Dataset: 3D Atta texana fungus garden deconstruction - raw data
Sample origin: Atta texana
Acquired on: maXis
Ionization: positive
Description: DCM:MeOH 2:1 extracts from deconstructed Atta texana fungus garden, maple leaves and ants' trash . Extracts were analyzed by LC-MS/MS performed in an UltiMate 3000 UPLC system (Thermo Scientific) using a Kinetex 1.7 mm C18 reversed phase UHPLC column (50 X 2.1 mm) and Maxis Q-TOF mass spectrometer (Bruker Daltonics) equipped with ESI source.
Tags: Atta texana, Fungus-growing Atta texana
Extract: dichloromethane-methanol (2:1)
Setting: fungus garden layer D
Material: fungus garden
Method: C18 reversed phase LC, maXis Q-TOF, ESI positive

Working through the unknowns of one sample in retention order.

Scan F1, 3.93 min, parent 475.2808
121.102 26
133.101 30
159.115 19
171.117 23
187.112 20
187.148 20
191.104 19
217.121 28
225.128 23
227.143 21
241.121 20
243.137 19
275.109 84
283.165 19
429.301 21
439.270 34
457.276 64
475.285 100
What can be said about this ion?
By mass alone: 171.117 C13H15+.

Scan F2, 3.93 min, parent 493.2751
109.101 9 C8H13+
121.102 8
133.100 8
135.082 11
153.090 7 C9H13O2+
159.117 10 C12H15+
171.116 7 C13H15+
173.096 9 C12H13O+
187.147 9
191.106 7 C12H15O2+
201.128 13 C14H17O+
203.141 7 C12H20NaO+
215.143 7 C15H19O+
239.144 8 C17H19O+
241.161 9
255.141 7
491.259 32
493.275 100 C25H42NaO8+ (precursor)
What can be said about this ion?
Tentative composition C25H42NaO8+. A better scan would help confirm this.

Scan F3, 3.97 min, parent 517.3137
107.087 43
119.087 33
121.101 34
133.100 43
161.133 43 C12H17+
173.132 100 C13H17+
175.150 34
177.089 41 C9H14NaO2+
187.112 36 C13H15O+
187.148 46 C14H19+
189.128 51
213.127 46 C15H17O+
219.138 60 C14H19O2+
261.149 47 C16H21O3+
319.135 62
481.292 38
501.314 51
517.311 86 C28H46NaO7+ (precursor)
Annotation?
Tentative composition C28H46NaO7+. A better scan would help confirm this.
